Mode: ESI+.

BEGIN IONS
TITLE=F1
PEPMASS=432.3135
119.0861 999 C9H11+
135.0804 331 C9H11O+
229.1413 175 C12H21O4+
299.1366 182
414.2978 788 C26H40NO3+ loss of H2O
415.2131 253
415.3076 224
END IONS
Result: Ion formula C26H42NO4+; adduct and structure open. A better scan would help confirm this. Eluted at 3.9 min. CE 20.
Structure candidates for C26H41NO4 [M+H]+, most likely first: 0.11 CC(CCC(=O)NCC(=O)O)C1CCC2C3CC=C4CC(O)CCC4(C)C3CCC12C; 0.89 none of these

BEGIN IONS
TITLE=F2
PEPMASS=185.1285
70.0649 33
98.0598 310 C5H8NO+ loss of C4H9NO
100.0756 67 C5H10NO+ loss of C4H7NO
117.0452 22
125.1079 141 C7H13N2+ loss of C2H4O2
126.0917 999 C7H12NO+ loss of C2H5NO
127.0949 77
143.1183 122 C7H15N2O+ loss of C2H2O
144.0560 23
185.1289 86 C9H17N2O2+ (precursor)
END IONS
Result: [M+H]+ of C9H16N2O2, probably N-[3-(2-oxopyrrolidin-1-yl)propyl]acetamide, CC(=O)NCCCN1CCCC1=O. Eluted at 3.4 min. CE 20.
Structure candidates for C9H16N2O2 [M+H]+, most likely first: 0.77 N-[3-(2-oxopyrrolidin-1-yl)propyl]acetamide, CC(=O)NCCCN1CCCC1=O; 0.23 none of these

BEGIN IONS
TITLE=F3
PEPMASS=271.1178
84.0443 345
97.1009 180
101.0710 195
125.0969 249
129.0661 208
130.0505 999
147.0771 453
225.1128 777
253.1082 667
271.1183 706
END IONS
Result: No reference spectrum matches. No confident formula. Precursor loses H2O to 253.1082, CH2O2 to 225.1128. By mass alone: 101.0710 C4H9N2O+, 97.1009 C7H13+. Eluted at 3.7 min. CE 20.

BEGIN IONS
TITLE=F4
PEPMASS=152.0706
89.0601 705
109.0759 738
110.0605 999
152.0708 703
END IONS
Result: Ion formula C8H10NO2+; adduct and structure open. May be an in-source fragment. Eluted at 3.6 min. CE 20.

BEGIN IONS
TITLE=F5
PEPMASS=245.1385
71.0491 577 C4H7O+ loss of C8H14O4
81.0696 418 C6H9+ loss of C6H12O5
89.0383 495 C7H5+ loss of C5H16O5
95.0849 584 C7H11+ loss of C5H10O5
113.0600 999 C6H9O2+ loss of C6H12O3
123.0810 875 C8H11O+ loss of C4H10O4
141.0548 873 C7H9O3+ loss of C5H12O2
159.0654 587 C7H11O4+ loss of C5H10O
177.0907 560 C11H13O2+ loss of CH8O3
195.1010 450 C11H15O3+ loss of CH6O2
END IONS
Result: Likely formula C12H22O6 ([M+H-H2O]+, ion C12H21O5+). This ion alone may not settle the call. Eluted at 3.1 min. CE 20.

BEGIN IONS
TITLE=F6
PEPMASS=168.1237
79.0537 90 C6H7+ loss of H11NO4
81.0705 63
89.0597 999 C4H9O2+ loss of C2H9NO2
90.0622 66
95.0851 112
107.0709 79 C4H11O3+ loss of C2H7NO
123.0807 85
133.0864 71 C6H13O3+ loss of H2O + NH3
151.0967 250 C6H15O4+ loss of NH3
END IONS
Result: [M+NH4]+ of C6H14O4, probably Triethylene glycol, OCCOCCOCCO. Class: Organooxygen compounds. Eluted at 3.3 min. CE 20.
Structure candidates for C6H14O4 [M+NH4]+, most likely first: 0.78 Triethylene glycol, OCCOCCOCCO; 0.22 none of these

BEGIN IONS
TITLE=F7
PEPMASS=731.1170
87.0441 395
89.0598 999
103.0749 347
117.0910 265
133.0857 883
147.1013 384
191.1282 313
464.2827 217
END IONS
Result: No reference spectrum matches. Tentative formulas, best first: C25H31O25+ (score 0.26, explains 91%). By mass alone: 89.0598 C4H9O2+, 87.0441 C4H7O2+. Commonly read as 89.0598 (polyethylene glycol unit), though other structures fit. The spectrum may be mixed. Eluted at 3.5 min. CE 20.

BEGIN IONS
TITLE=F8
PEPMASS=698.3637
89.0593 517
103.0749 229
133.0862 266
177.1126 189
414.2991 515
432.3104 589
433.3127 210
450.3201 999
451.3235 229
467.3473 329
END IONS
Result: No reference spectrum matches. Tentative formulas, best first: C31H56NO16+ (score 0.09, explains 96%). By mass alone: 89.0593 C4H9O2+. Commonly read as 89.0593 (polyethylene glycol unit), though other structures fit. The spectrum may be mixed. Eluted at 3.9 min. CE 20.

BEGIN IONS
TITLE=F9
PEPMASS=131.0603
86.0963 401
104.0509 360 C7H6N+ loss of HCN
105.0453 267 C6H5N2+ loss of C2H2
106.0652 182
131.0611 999 C8H7N2+ (precursor)
END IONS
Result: Likely formula C8H6N2 ([M+H]+, ion C8H7N2+). Eluted at 3.7 min. CE 20.
Structure candidates for C8H6N2 [M+H]+, most likely first: 0.31 Quinazoline, c1ccc2ncncc2c1; 0.18 Quinoxaline, c1ccc2nccnc2c1; 0.04 4-methylidenehepta-2,5-dienedinitrile, C=C(C=CC#N)C=CC#N; 0.47 none of these

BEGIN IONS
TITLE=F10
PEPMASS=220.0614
118.0646 292 C8H8N+ loss of C3H2O4
174.0550 999 C10H8NO2+ loss of CH2O2
192.0663 459 C10H10NO3+ loss of CO
220.0599 727 C11H10NO4+ (precursor)
END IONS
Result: Likely formula C11H9NO4 ([M+H]+, ion C11H10NO4+). Eluted at 3.6 min. CE 20.
Structure candidates for C11H9NO4 [M+H]+, most likely first: 0.32 4-hydroxy-8-methoxyquinoline-2-carboxylic acid, COc1cccc2c(O)cc(C(=O)O)nc12; 0.10 O=C(O)Cc1c(O)c2ccccc2[nH]c1=O; 0.04 COc1cc(C(=O)O)nc2c(O)cccc12; 0.54 none of these

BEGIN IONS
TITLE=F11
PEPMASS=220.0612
118.0657 334 C8H8N+ loss of C3H2O4
146.0611 335 C9H8NO+ loss of C2H2O3
174.0549 999 C10H8NO2+ loss of CH2O2
192.0661 648 C10H10NO3+ loss of CO
220.0591 804 C11H10NO4+ (precursor)
END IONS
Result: [M+H]+ of C11H9NO4; best candidate, uncertain: 4-hydroxy-8-methoxyquinoline-2-carboxylic acid, COc1cccc2c(O)cc(C(=O)O)nc12. Eluted at 3.6 min. CE 20.
Structure candidates for C11H9NO4 [M+H]+, most likely first: 0.54 4-hydroxy-8-methoxyquinoline-2-carboxylic acid, COc1cccc2c(O)cc(C(=O)O)nc12; 0.46 none of these

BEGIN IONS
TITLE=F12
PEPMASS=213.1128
89.0595 999 C4H9O2+ loss of C7H8O2
90.0623 65
93.0701 76 C7H9+ loss of C4H8O4
107.0697 136 C4H11O3+ loss of C7H6O
133.0873 310 C6H13O3+ loss of C5H4O
195.1234 483
END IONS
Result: Tentative composition C11H17O4+. May be an in-source fragment. Eluted at 3.1 min. CE 20.

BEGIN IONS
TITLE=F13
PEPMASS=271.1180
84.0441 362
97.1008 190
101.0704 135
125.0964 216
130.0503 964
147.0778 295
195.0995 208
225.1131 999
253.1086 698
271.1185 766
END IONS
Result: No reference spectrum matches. Tentative formulas, best first: C14H15N4O2+ (score 0.68, explains 87%). The first would be C14H14N4O2 as [M+H]+. If C14H15N4O2+: fragment formulas: 253.1086 C14H13N4O+, 225.1131 C13H13N4+, 101.0704 C4H9N2O+, 84.0441 C4H6NO+. Precursor loses H2O to 253.1086, CH2O2 to 225.1131. Eluted at 3.7 min. CE 20.

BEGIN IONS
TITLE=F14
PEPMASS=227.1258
67.0541 260 C5H7+ loss of C7H12O4
81.0699 451 C6H9+ loss of C6H10O4
89.0382 316 C7H5+ loss of C5H14O4
95.0851 984 C7H11+ loss of C5H8O4
105.0693 341 C8H9+ loss of C4H10O4
123.0807 999 C8H11O+ loss of C4H8O3
167.0713 283 C9H11O3+ loss of C3H8O
227.1285 319 C12H19O4+ (precursor)
END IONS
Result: Tentative composition C12H19O4+. Eluted at 3.8 min. CE 20.

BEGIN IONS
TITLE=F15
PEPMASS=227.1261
67.0532 569 C5H7+ loss of C7H12O4
95.0855 999 C7H11+ loss of C5H8O4
114.0923 498
167.0710 962 C9H11O3+ loss of C3H8O
END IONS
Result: Tentative composition C12H19O4+. A better scan would help confirm this. Eluted at 3.1 min. CE 20.

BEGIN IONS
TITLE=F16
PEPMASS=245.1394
79.0546 173 C6H7+ loss of C6H14O5
81.0696 187 C6H9+ loss of C6H12O5
95.0856 409 C7H11+ loss of C5H10O5
105.0704 191 C8H9+ loss of C4H12O5
113.0602 238 C6H9O2+ loss of C6H12O3
123.0810 999 C8H11O+ loss of C4H10O4
134.0609 219
151.0756 365 C9H11O2+ loss of C3H10O3
177.0917 333 C11H13O2+ loss of CH8O3
213.1122 218 C11H17O4+ loss of CH4O
END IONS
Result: Likely formula C12H20O5 ([M+H]+, ion C12H21O5+). Eluted at 3.7 min. CE 20.

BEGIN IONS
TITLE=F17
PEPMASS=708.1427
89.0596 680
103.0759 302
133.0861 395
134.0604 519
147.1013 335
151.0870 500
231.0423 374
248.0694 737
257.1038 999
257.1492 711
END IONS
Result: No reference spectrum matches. Tentative formulas, best first: C22H36N3O19P2+ (score 0.38, explains 100%). By mass alone: 89.0596 C4H9O2+. Commonly read as 89.0596 (polyethylene glycol unit), though other structures fit. The spectrum may be mixed. Eluted at 4.1 min. CE 20.

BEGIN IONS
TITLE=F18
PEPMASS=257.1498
83.0597 141 C4H7N2+ loss of C8H14O4
83.0856 361 C6H11+ loss of C6H10N2O4
84.0443 393 C4H6NO+ loss of C8H15NO3
111.0802 178 C7H11O+ loss of C5H10N2O3
129.0661 298 C5H9N2O2+ loss of C7H12O2
130.0507 999 C5H8NO3+ loss of C7H13NO
147.0770 373 C5H11N2O3+ loss of C7H10O
195.1009 185 C11H15O3+ loss of CH6N2O
211.0974 683 C11H15O4+ loss of CH6N2
239.0921 599
END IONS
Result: Likely formula C12H20N2O4 ([M+H]+, ion C12H21N2O4+). Class: Carboxylic acids and derivatives. Eluted at 3.9 min. CE 20.
Structure candidates for C12H20N2O4 [M+H]+, most likely first: 0.07 N(2)-[(2E)-3-methylhex-2-enoyl]-glutamine, CCCC(C)=CC(=O)NC(CCC(N)=O)C(=O)O; 0.03 5-amino-2-(hept-3-enoylamino)-5-oxopentanoic acid, CCCC=CCC(=O)NC(CCC(N)=O)C(=O)O (in silico); 0.90 none of these

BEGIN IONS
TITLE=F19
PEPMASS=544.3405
104.1075 459 C5H14NO+
184.0737 505 C5H15NO4P+
414.3016 251
432.3136 99 C26H42NO4+ loss of C2H9O3P
542.3221 82
544.3401 999 C28H51NO7P+ (precursor)
END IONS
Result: Likely the lipid LPC 20:4 (C28H50NO7P, [M+H]+). Eluted at 4.5 min. CE 20.

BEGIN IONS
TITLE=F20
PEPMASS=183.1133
72.0448 95 C3H6NO+ loss of C6H9NO
96.0445 481 C5H6NO+ loss of C4H9NO
98.0604 74 C5H8NO+ loss of C4H7NO
100.0757 682 C5H10NO+ loss of C4H5NO
123.0925 152 C7H11N2+ loss of C2H4O2
124.0763 999 C7H10NO+ loss of C2H5NO
125.0795 89
141.1034 160 C7H13N2O+ loss of C2H2O
148.0397 134
166.0504 110
END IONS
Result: Likely formula C9H14N2O2 ([M+H]+, ion C9H15N2O2+). Eluted at 4.3 min. CE 20.
Structure candidates for C9H14N2O2 [M+H]+, most likely first: 0.14 CC(=O)NCCCN1CC=CC1=O (in silico); 0.86 none of these

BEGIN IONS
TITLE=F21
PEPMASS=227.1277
79.0538 465 C6H7+ loss of C6H12O4
81.0698 896 C6H9+ loss of C6H10O4
95.0861 999 C7H11+ loss of C5H8O4
123.0810 884 C8H11O+ loss of C4H8O3
151.0759 311 C9H11O2+ loss of C3H8O2
167.0706 635 C9H11O3+ loss of C3H8O
227.1273 317 C12H19O4+ (precursor)
END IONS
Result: Likely formula C12H18O4 ([M+H]+, ion C12H19O4+). Eluted at 3.1 min. CE 20.

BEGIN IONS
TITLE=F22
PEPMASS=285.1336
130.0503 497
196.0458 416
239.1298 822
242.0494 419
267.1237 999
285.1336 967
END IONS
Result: Tentative composition C12H22NaO6+. This ion alone may not settle the call. Eluted at 3.4 min. CE 20.

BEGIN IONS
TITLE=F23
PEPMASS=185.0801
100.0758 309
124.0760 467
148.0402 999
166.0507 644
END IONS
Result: Tentative composition C9H13O4+. A better scan would help confirm this. Much of the strong signal is not assigned to this ion. Eluted at 4.5 min. CE 20.

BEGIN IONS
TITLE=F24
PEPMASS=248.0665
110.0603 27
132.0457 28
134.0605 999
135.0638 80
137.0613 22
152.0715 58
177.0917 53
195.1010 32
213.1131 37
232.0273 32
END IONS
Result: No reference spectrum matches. Tentative formulas, best first: C11H10N3O4+ (score 0.72, explains 66%). The first would be C11H9N3O4 as [M+H]+. If C11H10N3O4+: main product ions: 152.0715 C8H10NO2+, 134.0605 C8H8NO+. Eluted at 4.1 min. CE 20.

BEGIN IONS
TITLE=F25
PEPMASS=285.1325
74.0060 191
130.0495 168
196.0459 205
239.1280 999 C11H20NaO4+ loss of CH2O2
240.1308 166
267.1237 783 C12H20NaO5+ loss of H2O
285.1350 909
END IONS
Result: Tentative composition C12H22NaO6+. This ion alone may not settle the call. Eluted at 3.5 min. CE 20.

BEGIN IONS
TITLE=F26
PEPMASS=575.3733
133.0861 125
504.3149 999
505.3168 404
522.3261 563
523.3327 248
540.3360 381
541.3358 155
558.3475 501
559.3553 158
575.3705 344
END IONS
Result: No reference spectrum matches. Tentative formulas, best first: C29H55N2O7S+ (score 0.15, explains 100%). Precursor loses NH3 to 558.3475, H2O + NH3 to 540.3360. Eluted at 3.4 min. CE 20.

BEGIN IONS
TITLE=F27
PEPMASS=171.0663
67.0543 307 C5H7+ loss of C3H4O4
79.0543 460 C6H7+ loss of C2H4O4
81.0694 520 C6H9+ loss of C2H2O4
93.0697 328 C7H9+ loss of CH2O4
95.0862 531
97.0650 246 C6H9O+ loss of C2H2O3
107.0856 256
123.0803 409
171.0675 999 C8H11O4+ (precursor)
END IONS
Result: Tentative composition C8H11O4+. Eluted at 3.2 min. CE 20.

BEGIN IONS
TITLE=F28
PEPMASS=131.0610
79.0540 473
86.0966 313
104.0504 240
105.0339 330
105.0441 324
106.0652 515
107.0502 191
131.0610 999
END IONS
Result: Tentative composition C8H7N2+. A better scan would help confirm this. Eluted at 3.8 min. CE 20.

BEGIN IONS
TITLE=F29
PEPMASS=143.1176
70.0652 345 C4H8N+ pyrrolinium (proline/pyrrolidine immonium)
98.0598 689 C5H8NO+ loss of C2H7N
98.0964 351 C6H12N+ loss of CH3NO
126.0917 999 C7H12NO+ loss of NH3
END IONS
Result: [M+H]+ of C7H14N2O, probably 1-(3-aminopropyl)pyrrolidin-2-one, NCCCN1CCCC1=O. Class: Pyrrolidines. Eluted at 3.3 min. CE 20.
Structure candidates for C7H14N2O [M+H]+, most likely first: 0.75 1-(3-aminopropyl)pyrrolidin-2-one, NCCCN1CCCC1=O; 0.25 none of these

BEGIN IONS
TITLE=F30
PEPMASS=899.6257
89.0595 150
103.0754 136 C5H11O2+
414.3005 369 C26H40NO3+
415.3039 109
432.3111 999 C26H42NO4+
433.3116 320
450.3212 773
451.3243 217
627.5346 197
899.6375 568 C52H87N2O10+ (precursor)
END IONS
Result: Tentative composition C52H87N2O10+. Eluted at 4.0 min. CE 20.

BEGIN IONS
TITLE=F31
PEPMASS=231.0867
89.0387 494 C7H5+ loss of C4H6N4O2
93.0701 123 C7H9+ loss of C4H2N4O2
110.0604 503 C6H8NO+ loss of C5H3N3O
135.0806 115 C9H11O+ loss of C2N4O
145.0640 176
152.0716 999
153.0744 96
185.0822 344 C10H9N4+ loss of CH2O2
186.0867 123
231.0876 301 C11H11N4O2+ (precursor)
END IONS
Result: Tentative composition C11H11N4O2+. Eluted at 3.5 min. CE 20.

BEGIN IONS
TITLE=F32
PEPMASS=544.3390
104.1069 387 C5H14NO+
153.0664 89 C5H14O3P+
184.0738 702 C5H15NO4P+
414.2997 249
432.3061 86
542.3245 87
544.3404 999 C28H51NO7P+ (precursor)
END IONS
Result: Likely formula C28H50NO7P ([M+H]+, ion C28H51NO7P+). Eluted at 4.5 min. CE 20.

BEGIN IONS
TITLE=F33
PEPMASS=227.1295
95.0857 999 C7H11+ loss of C5H8O4
114.0905 690
123.0815 823 C8H11O+ loss of C4H8O3
167.0690 739 C9H11O3+ loss of C3H8O
END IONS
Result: Tentative composition C12H19O4+. A better scan would help confirm this. Eluted at 3.1 min. CE 20.

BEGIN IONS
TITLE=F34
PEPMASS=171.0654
67.0538 494 C5H7+ loss of C3H4O4
79.0534 589 C6H7+ loss of C2H4O4
81.0698 742 C6H9+ loss of C2H2O4
93.0699 394 C7H9+ loss of CH2O4
95.0861 482
97.0641 480 C6H9O+ loss of C2H2O3
123.0810 635
125.0594 426 C7H9O2+ loss of CH2O2
171.0672 999 C8H11O4+ (precursor)
END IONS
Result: Tentative composition C8H11O4+. The spectrum may be mixed. Eluted at 3.2 min. CE 20.

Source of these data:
Sample origin: Homo sapiens
Instrument: Bruker Impact II QqTOF
Material: serum
Method: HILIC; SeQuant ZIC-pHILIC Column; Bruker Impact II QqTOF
Clinical group: decompensated NAFLD-related cirrhosis
Sample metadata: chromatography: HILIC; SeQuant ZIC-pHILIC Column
Dataset: Cirrhosis-related metabolomics study
